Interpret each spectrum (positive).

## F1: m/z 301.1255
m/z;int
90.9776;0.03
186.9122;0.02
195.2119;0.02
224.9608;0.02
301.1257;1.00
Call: Ion formula probably C12H22NaO7+. A better scan would help confirm this. RT 0.3 min.

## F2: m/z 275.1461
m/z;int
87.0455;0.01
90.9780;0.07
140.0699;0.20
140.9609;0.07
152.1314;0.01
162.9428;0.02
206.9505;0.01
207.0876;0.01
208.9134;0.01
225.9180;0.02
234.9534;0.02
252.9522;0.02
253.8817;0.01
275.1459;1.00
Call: Reads as inorganic or metal-containing ion. A better scan would help confirm this. RT 0.3 min.

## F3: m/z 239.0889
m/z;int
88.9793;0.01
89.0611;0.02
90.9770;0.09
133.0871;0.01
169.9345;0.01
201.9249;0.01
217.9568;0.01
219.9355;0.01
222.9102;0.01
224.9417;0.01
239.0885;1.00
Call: Reads as inorganic or metal-containing ion. A better scan would help confirm this. RT 0.3 min.

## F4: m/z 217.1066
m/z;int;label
80.9484;0.73;
81.0711;0.04;C6H9+
82.9454;0.30;
83.0496;0.12;C5H7O+
89.0602;0.09;C4H9O2+
90.9771;0.28;
101.0600;0.12;C5H9O2+
111.0443;0.43;C6H7O2+
112.0489;0.04;
114.0927;0.04;
127.0769;0.04;C7H11O2+ loss of C3H6O3
129.0546;0.25;C6H9O3+ loss of C4H8O2
155.0701;0.86;C8H11O3+ loss of C2H6O2
156.0735;0.08;
157.0260;0.10;
172.1330;0.15;
173.0807;0.72;C8H13O4+ loss of C2H4O
174.0841;0.07;
199.0963;0.08;C10H15O4+ loss of H2O
200.9255;0.60;
217.1057;1.00;precursor
Call: C10H17O5+; most likely C10H16O5 as [M+H]+. No structure assigned. A better scan would help confirm this. RT 0.3 min.
Ranked candidates: Lactone G (AA-DEG), O=C1CCCCC(=O)OCCOCCO1 as [M+H]+ 0.15; bis(2-hydroxyethyl) hexanedioate, O=C(CCCCC(=O)OCCO)OCCO as [M+H-H2O]+ 0.15; 6-[2-(2-hydroxyethoxy)ethoxy]-6-oxohexanoic acid, O=C(O)CCCCC(=O)OCCOCCO as [M+H-H2O]+ 0.07; other 0.63

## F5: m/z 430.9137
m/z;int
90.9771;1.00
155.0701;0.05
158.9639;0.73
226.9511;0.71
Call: Reads as inorganic or metal-containing ion. RT 0.3 min.

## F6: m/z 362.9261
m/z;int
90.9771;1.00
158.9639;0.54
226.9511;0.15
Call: Reads as salt cluster ion (C5H5O10Na6+). RT 0.3 min.

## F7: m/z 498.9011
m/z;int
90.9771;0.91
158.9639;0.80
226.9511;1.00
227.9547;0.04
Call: Reads as salt cluster ion (C7H3O10F6Na6+). RT 0.3 min.

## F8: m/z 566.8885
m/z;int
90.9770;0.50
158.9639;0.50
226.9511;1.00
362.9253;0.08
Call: Reads as inorganic or metal-containing ion. RT 0.3 min.

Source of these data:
Instrument: Q Exactive
Preparation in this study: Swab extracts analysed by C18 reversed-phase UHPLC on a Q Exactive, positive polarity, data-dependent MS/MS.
Study design: Swabs from human lips, tongue and teeth were profiled by LC-MS/MS to build a 3D spatial map of mouth metabolites.
Method: C18 RP-UHPLC, Q Exactive, positive mode
Run type: standard
Dataset: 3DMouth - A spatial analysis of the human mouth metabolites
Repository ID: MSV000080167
